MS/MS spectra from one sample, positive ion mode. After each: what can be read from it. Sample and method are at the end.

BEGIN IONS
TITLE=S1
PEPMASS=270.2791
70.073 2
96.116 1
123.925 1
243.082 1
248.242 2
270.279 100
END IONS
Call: Tentative composition C17H36NO+. A better scan would help confirm this. Observed at 5.2 min. Energy setting: 23.

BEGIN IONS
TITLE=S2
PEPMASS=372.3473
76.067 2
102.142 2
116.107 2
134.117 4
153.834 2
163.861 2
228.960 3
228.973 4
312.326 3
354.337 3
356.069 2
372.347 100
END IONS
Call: Precursor loses H2O to 354.337, C2H4O2 to 312.326. Tentative composition C22H46NO3+. Observed at 5.2 min. Energy setting: 23.

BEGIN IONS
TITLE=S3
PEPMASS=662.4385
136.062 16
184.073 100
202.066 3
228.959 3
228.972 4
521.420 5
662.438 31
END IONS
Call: A weak lead: PS O-28:2, C34H64NO9P, [M+H]+. Observed at 5.2 min. Energy setting: 23.

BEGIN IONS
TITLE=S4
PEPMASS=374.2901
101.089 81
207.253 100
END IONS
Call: Tentative composition C20H40NO5+. A better scan would help confirm this. The spectrum may be mixed. Observed at 5.3 min. Energy setting: 23.

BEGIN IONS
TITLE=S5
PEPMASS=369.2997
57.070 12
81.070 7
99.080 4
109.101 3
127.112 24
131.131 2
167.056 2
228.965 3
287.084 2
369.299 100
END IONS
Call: Fragment formulas: 127.112 C8H15O+, 81.070 C6H9+, 57.070 C4H9+. Tentative composition C22H41O4+. Observed at 5.3 min. Energy setting: 23.

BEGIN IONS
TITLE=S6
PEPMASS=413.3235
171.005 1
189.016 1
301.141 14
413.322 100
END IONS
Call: The ion is C22H46NaO5+. Another ion of the same compound would help confirm this. The spectrum may be mixed. Observed at 5.3 min. Energy setting: 23.

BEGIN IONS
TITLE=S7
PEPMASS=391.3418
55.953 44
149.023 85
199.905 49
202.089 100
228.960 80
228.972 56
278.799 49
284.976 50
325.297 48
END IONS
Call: The ion is C22H47O5+. A better scan would help confirm this. Some main peaks are unassigned, so the spectrum may be mixed. The spectrum may be mixed. Observed at 5.3 min. Energy setting: 23.

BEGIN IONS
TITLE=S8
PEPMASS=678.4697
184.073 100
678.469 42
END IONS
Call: Tentative composition C35H69NO9P+. Likely class: Glycerophospholipids. Observed at 5.3 min. Energy setting: 23.

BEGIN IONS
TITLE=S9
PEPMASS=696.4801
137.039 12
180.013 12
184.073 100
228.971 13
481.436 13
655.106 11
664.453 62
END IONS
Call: Precursor loses CH4O to 664.453. Tentative composition C35H71NO10P+. Another ion of the same compound would help confirm this. Observed at 5.3 min. Energy setting: 23.

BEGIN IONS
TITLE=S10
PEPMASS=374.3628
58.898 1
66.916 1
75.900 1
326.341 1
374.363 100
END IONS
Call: Tentative composition C22H48NO3+. Observed at 5.3 min. Energy setting: 23.

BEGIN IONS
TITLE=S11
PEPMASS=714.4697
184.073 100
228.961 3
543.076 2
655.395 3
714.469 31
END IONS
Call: Tentative composition C38H69NO9P+. Likely class: Glycerophospholipids. Observed at 5.3 min. Energy setting: 23.

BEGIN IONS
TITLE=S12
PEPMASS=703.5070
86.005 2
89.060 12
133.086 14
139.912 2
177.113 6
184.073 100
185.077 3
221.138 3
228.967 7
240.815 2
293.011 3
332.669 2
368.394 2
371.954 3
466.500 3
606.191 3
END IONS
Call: Formula: undetermined. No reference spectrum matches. The spectrum may be mixed. Observed at 5.3 min. Energy setting: 23.

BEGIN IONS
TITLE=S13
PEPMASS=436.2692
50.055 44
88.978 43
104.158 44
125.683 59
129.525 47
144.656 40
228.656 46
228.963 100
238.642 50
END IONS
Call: Tentative composition C24H38NO6+. A better scan would help confirm this. Some main peaks are unassigned, so the spectrum may be mixed. Observed at 5.3 min. Energy setting: 23.

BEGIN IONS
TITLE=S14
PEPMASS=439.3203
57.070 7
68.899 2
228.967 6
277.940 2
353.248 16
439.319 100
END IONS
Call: Tentative composition C29H43O3+. A better scan would help confirm this. Observed at 5.3 min. Energy setting: 23.

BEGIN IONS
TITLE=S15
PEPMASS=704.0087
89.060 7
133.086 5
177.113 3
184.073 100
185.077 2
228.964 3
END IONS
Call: Formula: undetermined. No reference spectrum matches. The spectrum may be mixed. Observed at 5.3 min. Energy setting: 23.

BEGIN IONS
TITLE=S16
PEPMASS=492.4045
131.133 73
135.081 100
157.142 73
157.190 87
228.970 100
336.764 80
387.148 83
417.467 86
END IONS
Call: Tentative composition C30H54NO4+. A better scan would help confirm this. Some main peaks are unassigned, so the spectrum may be mixed. Observed at 5.4 min. Energy setting: 23.

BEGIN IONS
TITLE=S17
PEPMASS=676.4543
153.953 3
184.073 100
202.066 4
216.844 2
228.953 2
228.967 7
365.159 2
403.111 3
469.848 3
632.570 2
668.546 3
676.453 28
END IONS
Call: Tentative composition C35H67NO9P+. Likely class: Glycerophospholipids. Observed at 5.4 min. Energy setting: 23.

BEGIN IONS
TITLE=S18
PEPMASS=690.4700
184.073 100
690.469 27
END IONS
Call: A weak lead: PS O-30:2, C36H68NO9P, [M+H]+. Observed at 5.4 min. Energy setting: 23.

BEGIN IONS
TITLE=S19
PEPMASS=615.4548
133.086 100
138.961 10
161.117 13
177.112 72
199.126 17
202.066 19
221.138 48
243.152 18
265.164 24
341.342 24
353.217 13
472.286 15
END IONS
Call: Formula: undetermined. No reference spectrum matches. Observed at 5.4 min. Energy setting: 23.

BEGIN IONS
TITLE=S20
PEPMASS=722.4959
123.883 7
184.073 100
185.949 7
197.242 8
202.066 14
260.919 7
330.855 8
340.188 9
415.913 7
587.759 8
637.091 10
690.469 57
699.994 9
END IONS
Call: Precursor loses CH4O to 690.469. Tentative composition C37H73NO10P+. A better scan would help confirm this. Observed at 5.4 min. Energy setting: 23.

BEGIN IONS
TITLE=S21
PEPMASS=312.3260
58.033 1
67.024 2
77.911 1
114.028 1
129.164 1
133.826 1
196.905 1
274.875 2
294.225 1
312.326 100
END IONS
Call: Tentative composition C20H42NO+. May be an in-source fragment. Observed at 5.4 min. Energy setting: 23.

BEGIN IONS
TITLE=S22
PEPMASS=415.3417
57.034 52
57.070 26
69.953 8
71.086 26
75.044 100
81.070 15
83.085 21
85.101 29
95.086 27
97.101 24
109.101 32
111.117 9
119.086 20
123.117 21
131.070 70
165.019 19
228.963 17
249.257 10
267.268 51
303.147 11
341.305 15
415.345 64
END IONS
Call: Likely formula C24H46O5 ([M+H]+, ion C24H47O5+). Likely class: Glycerolipids. Observed at 5.5 min. Energy setting: 23.
Chance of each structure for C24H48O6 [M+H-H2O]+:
- 0.11 3-(2,3-Dihydroxypropoxy)-2-hydroxypropyl stearate, CCCCCCCCCCCCCCCCCC(=O)OCC(O)COCC(O)CO
- 0.03 [2-(2,3-dihydroxypropoxy)-3-hydroxypropyl] octadecanoate, CCCCCCCCCCCCCCCCCC(=O)OCC(CO)OCC(O)CO
- 0.86 other

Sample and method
Sample origin: Homo sapiens
Instrument: Thermo Orbitrap Exploris 240
Preparation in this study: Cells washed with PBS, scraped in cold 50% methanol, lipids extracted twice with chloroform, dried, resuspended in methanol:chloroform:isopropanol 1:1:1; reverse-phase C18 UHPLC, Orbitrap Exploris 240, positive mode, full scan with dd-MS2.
This injection: treatment: mock infection; material: cultured fibroblast cells; strain: HFF-hTERT fibroblasts; time: 24 hours post infection; chromatography: Reversed phase; Phenomenex Kinetex C18 (100 x 2.1mm,2.6um)
Project: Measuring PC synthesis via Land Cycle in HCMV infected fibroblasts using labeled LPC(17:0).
